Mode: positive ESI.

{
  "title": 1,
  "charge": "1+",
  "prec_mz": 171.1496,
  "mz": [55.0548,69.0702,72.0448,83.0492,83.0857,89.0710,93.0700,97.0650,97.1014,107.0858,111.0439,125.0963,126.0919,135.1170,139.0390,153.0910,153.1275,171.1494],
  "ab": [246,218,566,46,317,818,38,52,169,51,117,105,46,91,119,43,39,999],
  "ann": ["C4H7+","C5H9+","C3H6NO+ loss of C6H13N","C5H7O+ loss of C4H12N2","C6H11+ loss of C3H8N2O","C3H9N2O+ loss of C6H10","C7H9+ loss of C2H10N2O","C6H9O+ loss of C3H10N2","C7H13+ loss of C2H6N2O","C8H11+ loss of CH8N2O","","C8H13O+ loss of CH6N2","C7H12NO+ loss of C2H7N","","","","","C9H19N2O+ (precursor)"]
}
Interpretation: [M+H]+ of C9H18N2O; a weak lead is 3-Cyclohexyl-1,1-dimethylurea, CN(C)C(=O)NC1CCCCC1 or something close to it. Retention time: 0.1 min.
Chance of each structure for C9H18N2O [M+H]+: 3-Cyclohexyl-1,1-dimethylurea, CN(C)C(=O)NC1CCCCC1: 30%; not listed: 70%

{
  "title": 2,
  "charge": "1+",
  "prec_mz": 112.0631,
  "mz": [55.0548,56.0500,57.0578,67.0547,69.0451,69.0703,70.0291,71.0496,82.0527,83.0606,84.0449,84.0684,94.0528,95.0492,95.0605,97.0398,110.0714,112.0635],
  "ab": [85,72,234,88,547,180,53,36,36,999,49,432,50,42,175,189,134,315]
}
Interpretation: Losses from the precursor: CO to 84.0684. By mass alone: 97.0398 C4H5N2O+, 95.0605 C5H7N2+, 83.0606 C4H7N2+, 70.0291 C3H4NO+, 69.0451 C3H5N2+, 67.0547 C5H7+, 56.0500 C3H6N+, 55.0548 C4H7+. Formula: undetermined. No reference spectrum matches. Retention time: 0.1 min.

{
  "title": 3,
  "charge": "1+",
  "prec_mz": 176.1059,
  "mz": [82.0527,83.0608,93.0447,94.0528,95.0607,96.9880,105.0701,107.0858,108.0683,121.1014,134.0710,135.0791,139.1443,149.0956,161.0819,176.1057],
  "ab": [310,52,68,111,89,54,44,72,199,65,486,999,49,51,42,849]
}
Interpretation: By mass alone: 134.0710 C7H8N3+, 121.1014 C9H13+, 107.0858 C8H11+. Formula: undetermined. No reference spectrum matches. Retention time: 0.1 min.

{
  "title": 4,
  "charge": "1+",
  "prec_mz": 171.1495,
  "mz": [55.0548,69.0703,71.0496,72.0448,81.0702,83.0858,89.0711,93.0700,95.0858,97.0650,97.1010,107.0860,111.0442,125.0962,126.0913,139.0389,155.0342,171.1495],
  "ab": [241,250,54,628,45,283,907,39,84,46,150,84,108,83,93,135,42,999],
  "ann": ["C4H7+","C5H9+","C4H7O+","C3H6NO+ loss of C6H13N","C6H9+ loss of C3H10N2O","C6H11+ loss of C3H8N2O","C3H9N2O+ loss of C6H10","C7H9+ loss of C2H10N2O","C7H11+ loss of C2H8N2O","C6H9O+ loss of C3H10N2","C7H13+ loss of C2H6N2O","C8H11+ loss of CH8N2O","","C8H13O+ loss of CH6N2","C7H12NO+ loss of C2H7N","","","C9H19N2O+ (precursor)"]
}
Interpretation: [M+H]+ of C9H18N2O; best candidate, uncertain: 3-Cyclohexyl-1,1-dimethylurea, CN(C)C(=O)NC1CCCCC1. Retention time: 0.2 min.
Chance of each structure for C9H18N2O [M+H]+: 3-Cyclohexyl-1,1-dimethylurea, CN(C)C(=O)NC1CCCCC1: 59%; not listed: 41%

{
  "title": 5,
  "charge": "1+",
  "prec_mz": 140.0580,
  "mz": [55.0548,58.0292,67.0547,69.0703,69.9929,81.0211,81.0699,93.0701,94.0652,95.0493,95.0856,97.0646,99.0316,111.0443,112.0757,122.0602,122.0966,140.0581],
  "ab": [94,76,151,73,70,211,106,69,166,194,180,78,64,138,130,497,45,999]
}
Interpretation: By mass alone: 111.0443 C6H7O2+, 95.0493 C6H7O+, 94.0652 C6H8N+, 67.0547 C5H7+. Formula: undetermined. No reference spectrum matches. Retention time: 0.3 min.

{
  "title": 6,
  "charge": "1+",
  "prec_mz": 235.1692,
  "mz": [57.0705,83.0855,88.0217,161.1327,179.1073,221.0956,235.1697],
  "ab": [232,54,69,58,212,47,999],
  "ann": ["C4H9+","C6H11+","","C12H17+ loss of C3H6O2","C11H15O2+ loss of C4H8","","C15H23O2+ (precursor)"]
}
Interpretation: [M+H]+ of C15H22O2; a weak lead is 3,5-Ditert-butyl-4-hydroxybenzaldehyde, CC(C)(C)c1cc(C=O)cc(C(C)(C)C)c1O or something close to it. Retention time: 0.3 min.
Chance of each structure for C15H22O2 [M+H]+: 3,5-Ditert-butyl-4-hydroxybenzaldehyde, CC(C)(C)c1cc(C=O)cc(C(C)(C)C)c1O: 42%; 3,5-Di-tert-butylsalicylaldehyde, CC(C)(C)c1cc(C=O)c(O)c(C(C)(C)C)c1: 6%; not listed: 52%

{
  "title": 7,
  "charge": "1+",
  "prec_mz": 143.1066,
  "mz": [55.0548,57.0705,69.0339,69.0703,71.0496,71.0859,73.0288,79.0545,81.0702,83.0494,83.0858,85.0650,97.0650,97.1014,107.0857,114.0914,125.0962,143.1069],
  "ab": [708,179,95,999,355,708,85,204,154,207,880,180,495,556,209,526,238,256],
  "ann": ["C4H7+ loss of C4H8O2","C4H9+ loss of C4H6O2","C4H5O+ loss of C4H10O","C5H9+ loss of C3H6O2","C4H7O+ loss of C4H8O","C5H11+ loss of C3H4O2","C3H5O2+ loss of C5H10","C6H7+ loss of C2H8O2","C6H9+ loss of C2H6O2","C5H7O+ loss of C3H8O","C6H11+ loss of C2H4O2","C5H9O+ loss of C3H6O","C6H9O+ loss of C2H6O","C7H13+ loss of CH2O2","C8H11+ loss of 2 H2O","","C8H13O+ loss of H2O","C8H15O2+ (precursor)"]
}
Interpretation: Ion C8H15O2+, likely [M+H]+ of C8H14O2; structure open. Retention time: 0.3 min.
Chance of each structure for C8H14O2 [M+H]+: CCCC1CCCC(=O)O1: 10%; not listed: 90%

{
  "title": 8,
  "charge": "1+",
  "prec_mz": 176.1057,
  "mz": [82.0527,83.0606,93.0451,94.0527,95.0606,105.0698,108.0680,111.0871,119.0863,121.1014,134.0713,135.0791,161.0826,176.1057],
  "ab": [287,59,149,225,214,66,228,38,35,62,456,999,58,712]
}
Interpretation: By mass alone: 161.0826 C8H9N4+, 134.0713 C7H8N3+, 121.1014 C9H13+, 105.0698 C8H9+. Formula: undetermined. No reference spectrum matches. Retention time: 0.3 min.

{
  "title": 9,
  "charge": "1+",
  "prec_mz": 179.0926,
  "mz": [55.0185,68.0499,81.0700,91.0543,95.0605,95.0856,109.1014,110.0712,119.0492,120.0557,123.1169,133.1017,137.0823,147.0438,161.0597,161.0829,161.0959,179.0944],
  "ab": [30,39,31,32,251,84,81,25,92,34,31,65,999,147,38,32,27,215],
  "ann": ["","","","","C5H7N2+ loss of C3H4N2O","","","","","","","","C6H9N4+ loss of C2H2O","C7H5N3O+•","","","","C8H11N4O+ (precursor)"]
}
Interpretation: Ion C8H11N4O+, likely [M+H]+ of C8H10N4O; structure open. A better scan would help confirm this. Retention time: 0.3 min.

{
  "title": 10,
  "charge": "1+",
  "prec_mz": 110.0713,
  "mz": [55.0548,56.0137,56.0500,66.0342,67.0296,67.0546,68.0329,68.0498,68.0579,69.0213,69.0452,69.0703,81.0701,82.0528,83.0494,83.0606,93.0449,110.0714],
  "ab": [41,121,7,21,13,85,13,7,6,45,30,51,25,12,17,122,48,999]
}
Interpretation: Ion C5H8N3+, likely [M+H]+ of C5H7N3; structure open. Retention time: 0.3 min.

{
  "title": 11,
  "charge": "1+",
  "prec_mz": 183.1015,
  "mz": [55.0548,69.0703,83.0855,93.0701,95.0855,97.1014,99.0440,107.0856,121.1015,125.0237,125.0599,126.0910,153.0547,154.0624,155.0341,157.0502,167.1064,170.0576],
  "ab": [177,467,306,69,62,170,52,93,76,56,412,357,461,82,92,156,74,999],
  "ann": ["C4H7+","C5H9+","C6H11+","C7H9+ loss of C3H6O3","C7H11+ loss of C3H4O3","C7H13+ loss of C3H2O3","C5H7O2+ loss of C5H8O","C8H11+ loss of C2H4O3","C9H13+ loss of CH2O3","C6H5O3+ loss of C4H10","C7H9O2+ loss of C3H6O","","C8H9O3+ loss of C2H6","","","","",""]
}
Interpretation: Tentative composition C10H15O3+. Retention time: 0.3 min.

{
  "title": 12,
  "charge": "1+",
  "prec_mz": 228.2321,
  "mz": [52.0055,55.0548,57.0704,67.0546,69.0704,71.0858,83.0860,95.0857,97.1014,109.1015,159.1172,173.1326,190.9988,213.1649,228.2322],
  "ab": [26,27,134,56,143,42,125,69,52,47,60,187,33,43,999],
  "ann": ["","C4H7+","C4H9+","C5H7+","C5H9+","C5H11+","C6H11+","C7H11+","C7H13+","C8H13+","","","","","C14H30NO+ (precursor)"]
}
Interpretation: The ion is C14H30NO+. Retention time: 0.3 min.

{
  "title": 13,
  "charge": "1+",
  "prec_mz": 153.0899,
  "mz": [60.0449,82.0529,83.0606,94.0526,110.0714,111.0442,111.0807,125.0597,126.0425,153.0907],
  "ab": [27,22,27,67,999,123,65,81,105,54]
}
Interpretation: Ion C9H13O2+, likely [M+H]+ of C9H12O2; structure open. Retention time: 0.4 min.

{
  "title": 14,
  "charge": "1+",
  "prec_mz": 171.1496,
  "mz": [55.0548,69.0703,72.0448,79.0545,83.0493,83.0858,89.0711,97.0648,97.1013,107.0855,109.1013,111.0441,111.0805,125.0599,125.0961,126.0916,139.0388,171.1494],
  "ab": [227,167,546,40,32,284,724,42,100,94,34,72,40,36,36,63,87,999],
  "ann": ["C4H7+","C5H9+","C3H6NO+ loss of C6H13N","C6H7+ loss of C3H12N2O","C5H7O+ loss of C4H12N2","C6H11+ loss of C3H8N2O","C3H9N2O+ loss of C6H10","C6H9O+ loss of C3H10N2","C7H13+ loss of C2H6N2O","C8H11+ loss of CH8N2O","C8H13+ loss of CH6N2O","","C7H11O+ loss of C2H8N2","","C8H13O+ loss of CH6N2","C7H12NO+ loss of C2H7N","","C9H19N2O+ (precursor)"]
}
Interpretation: Ion C9H19N2O+, likely [M+H]+ of C9H18N2O; structure open. Retention time: 0.4 min.
Chance of each structure for C9H18N2O [M+H]+: 3-Cyclohexyl-1,1-dimethylurea, CN(C)C(=O)NC1CCCCC1: 30%; not listed: 70%

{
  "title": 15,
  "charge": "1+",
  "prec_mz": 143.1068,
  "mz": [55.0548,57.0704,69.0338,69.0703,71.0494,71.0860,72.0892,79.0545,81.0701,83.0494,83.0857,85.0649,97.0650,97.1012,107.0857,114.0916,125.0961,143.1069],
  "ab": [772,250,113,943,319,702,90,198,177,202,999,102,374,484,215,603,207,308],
  "ann": ["C4H7+ loss of C4H8O2","C4H9+ loss of C4H6O2","C4H5O+ loss of C4H10O","C5H9+ loss of C3H6O2","C4H7O+ loss of C4H8O","C5H11+ loss of C3H4O2","","C6H7+ loss of C2H8O2","C6H9+ loss of C2H6O2","C5H7O+ loss of C3H8O","C6H11+ loss of C2H4O2","C5H9O+ loss of C3H6O","C6H9O+ loss of C2H6O","C7H13+ loss of CH2O2","C8H11+ loss of 2 H2O","","C8H13O+ loss of H2O","C8H15O2+ (precursor)"]
}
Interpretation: Ion C8H15O2+, likely [M+H]+ of C8H14O2; structure open. Retention time: 0.4 min.
Chance of each structure for C8H14O2 [M+H]+: CCCC1CCCC(=O)O1: 10%; not listed: 90%

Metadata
Sample origin: Homo sapiens
Mass spectrometer: Q Exactive
Study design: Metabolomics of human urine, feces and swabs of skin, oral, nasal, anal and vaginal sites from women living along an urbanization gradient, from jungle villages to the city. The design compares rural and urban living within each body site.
Method: C18 positive ESI, Q Exactive
Material: standard mix of compounds
Run type: standard
Title: Amerindians UrbanizationGradient
Keywords: feces, urine, skin, urban
